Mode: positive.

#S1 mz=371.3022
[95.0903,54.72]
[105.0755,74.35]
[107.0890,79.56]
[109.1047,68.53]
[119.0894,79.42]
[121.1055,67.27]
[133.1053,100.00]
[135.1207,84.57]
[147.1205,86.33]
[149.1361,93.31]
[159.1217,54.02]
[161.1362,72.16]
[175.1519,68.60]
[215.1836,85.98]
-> No formula scored well. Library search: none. Retention time: 426 s.

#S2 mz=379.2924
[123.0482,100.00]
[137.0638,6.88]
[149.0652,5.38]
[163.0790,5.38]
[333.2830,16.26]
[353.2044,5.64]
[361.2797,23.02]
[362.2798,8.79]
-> Tentative formulas, best first: C20H43O4S+ (83% of fragment height). If right, neutral C20H42O4S, [M+H]+. If C20H43O4S+: main product ions: 361.2797 C20H41O3S+, 333.2830 C19H41O2S+, 163.0790 C7H15O2S+, 149.0652 C6H13O2S+, 137.0638 C5H13O2S+, 123.0482 C4H11O2S+. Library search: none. Retention time: 433 s.

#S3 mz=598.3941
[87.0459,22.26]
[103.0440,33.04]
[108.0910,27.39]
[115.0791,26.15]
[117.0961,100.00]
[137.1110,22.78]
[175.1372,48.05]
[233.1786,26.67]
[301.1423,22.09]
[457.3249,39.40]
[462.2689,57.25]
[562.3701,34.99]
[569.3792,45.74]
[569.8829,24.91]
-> Mass differences fit 2 H2O to 562.3701. No formula scored well. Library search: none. Retention time: 454 s.

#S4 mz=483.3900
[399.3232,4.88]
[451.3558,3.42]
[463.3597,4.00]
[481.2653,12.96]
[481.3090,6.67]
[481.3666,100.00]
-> Tentative formulas, best first: C32H51O3+ (62% of fragment height). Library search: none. Retention time: 491 s.

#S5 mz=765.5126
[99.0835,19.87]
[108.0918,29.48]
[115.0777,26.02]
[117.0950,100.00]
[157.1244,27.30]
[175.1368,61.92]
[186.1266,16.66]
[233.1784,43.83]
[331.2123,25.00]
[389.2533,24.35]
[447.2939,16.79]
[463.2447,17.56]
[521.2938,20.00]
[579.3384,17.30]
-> No formula scored well. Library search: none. Retention time: 514 s.

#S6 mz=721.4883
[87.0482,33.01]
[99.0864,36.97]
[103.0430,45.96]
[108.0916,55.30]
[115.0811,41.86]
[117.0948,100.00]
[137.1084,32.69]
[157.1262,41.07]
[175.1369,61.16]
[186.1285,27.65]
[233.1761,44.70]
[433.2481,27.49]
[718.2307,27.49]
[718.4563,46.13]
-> No formula scored well. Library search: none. Retention time: 516 s.

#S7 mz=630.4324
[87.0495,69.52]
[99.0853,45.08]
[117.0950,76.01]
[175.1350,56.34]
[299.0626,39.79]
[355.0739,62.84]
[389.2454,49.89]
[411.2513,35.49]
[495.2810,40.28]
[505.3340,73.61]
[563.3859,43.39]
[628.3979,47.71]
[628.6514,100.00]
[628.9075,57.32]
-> Likely siloxane background ion. A better scan would help confirm this. Retention time: 542 s.

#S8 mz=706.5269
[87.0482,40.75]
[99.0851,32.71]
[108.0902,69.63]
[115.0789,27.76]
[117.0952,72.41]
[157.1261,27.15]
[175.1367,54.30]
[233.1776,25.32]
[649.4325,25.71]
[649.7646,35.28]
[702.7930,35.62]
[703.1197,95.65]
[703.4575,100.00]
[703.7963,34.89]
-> No formula scored well. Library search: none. Retention time: 553 s.

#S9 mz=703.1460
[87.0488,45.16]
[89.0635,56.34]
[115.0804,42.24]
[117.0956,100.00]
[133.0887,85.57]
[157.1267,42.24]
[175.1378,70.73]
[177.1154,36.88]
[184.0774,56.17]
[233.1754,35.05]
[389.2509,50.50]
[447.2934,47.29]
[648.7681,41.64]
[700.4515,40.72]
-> Likely siloxane background ion. A better scan would help confirm this. Retention time: 571 s.

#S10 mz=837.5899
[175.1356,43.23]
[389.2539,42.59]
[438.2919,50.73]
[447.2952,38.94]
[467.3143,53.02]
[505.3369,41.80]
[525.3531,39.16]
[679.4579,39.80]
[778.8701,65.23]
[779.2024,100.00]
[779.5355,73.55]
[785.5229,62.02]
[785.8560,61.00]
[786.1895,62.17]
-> No formula scored well. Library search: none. Retention time: 583 s.

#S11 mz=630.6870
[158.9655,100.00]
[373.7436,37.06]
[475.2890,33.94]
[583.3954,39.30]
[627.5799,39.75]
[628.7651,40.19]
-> Likely inorganic or metal-containing ion. A better scan would help confirm this. Retention time: 693 s.

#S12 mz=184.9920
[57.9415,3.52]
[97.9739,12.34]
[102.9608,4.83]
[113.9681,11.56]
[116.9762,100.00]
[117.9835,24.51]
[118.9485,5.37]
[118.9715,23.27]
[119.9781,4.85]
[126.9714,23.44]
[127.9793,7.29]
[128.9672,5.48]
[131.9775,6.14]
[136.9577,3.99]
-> Likely inorganic or metal-containing ion. Retention time: 742 s.

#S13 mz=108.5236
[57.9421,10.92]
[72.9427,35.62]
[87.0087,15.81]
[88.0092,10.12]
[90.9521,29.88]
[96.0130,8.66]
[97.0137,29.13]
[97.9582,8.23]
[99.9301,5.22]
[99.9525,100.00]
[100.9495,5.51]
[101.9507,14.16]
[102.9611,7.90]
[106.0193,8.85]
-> Likely inorganic or metal-containing ion. Retention time: 742 s.

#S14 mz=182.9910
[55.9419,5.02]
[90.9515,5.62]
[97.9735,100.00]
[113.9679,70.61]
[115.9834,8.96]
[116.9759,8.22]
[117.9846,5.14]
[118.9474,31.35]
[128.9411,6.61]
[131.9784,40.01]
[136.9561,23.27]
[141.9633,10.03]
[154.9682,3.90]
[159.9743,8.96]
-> Likely inorganic or metal-containing ion. Retention time: 750 s.

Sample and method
Source: Mus musculus
MS platform: impact
Method: LC-MS C18 positive ESI, maXis Impact
Time: day 17 post-infection
Latitude and longitude as deposited: 32.84 N, 117.26 W
Extract: 50% methanol
Material: feces
Health: Chagas disease (infected)
Infection phase: post
Treatment: Trypanosoma cruzi infection (CL+Luc)
